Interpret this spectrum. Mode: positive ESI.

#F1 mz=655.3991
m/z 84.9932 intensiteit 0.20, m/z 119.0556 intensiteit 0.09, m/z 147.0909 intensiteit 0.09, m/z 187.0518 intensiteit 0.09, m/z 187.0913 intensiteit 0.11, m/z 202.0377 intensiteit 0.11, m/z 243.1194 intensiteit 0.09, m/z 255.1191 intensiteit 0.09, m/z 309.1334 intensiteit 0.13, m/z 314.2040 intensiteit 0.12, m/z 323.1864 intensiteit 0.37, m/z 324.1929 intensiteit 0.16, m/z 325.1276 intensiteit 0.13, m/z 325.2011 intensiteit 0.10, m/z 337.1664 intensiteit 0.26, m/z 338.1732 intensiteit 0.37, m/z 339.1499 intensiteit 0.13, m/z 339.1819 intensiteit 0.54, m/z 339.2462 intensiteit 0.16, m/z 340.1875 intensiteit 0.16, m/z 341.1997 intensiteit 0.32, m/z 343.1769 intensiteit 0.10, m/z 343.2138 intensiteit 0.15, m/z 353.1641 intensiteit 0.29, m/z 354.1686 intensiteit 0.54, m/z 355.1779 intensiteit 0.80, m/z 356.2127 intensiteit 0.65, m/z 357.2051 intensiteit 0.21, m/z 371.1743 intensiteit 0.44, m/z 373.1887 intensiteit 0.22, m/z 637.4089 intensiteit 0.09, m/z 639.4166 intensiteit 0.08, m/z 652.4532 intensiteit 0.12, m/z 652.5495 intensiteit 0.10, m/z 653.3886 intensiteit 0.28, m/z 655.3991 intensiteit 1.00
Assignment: Best ion formula, uncertain: C40H56NaO6+. The call may need more than this one scan. RT 515 s.

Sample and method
Source: Sarcophyton glaucum
MS platform: maXis
Sample: material: soft coral crude extract; extract: dichloromethane-methanol (1:1); latitude and longitude as deposited: 7.54 N, 134.47 E; setting: West Channel; method: C18 reverse phase, ESI positive, maXis; strain: S. glaucum clade D
Study: Sarcophyton coral samples from Palau
Repository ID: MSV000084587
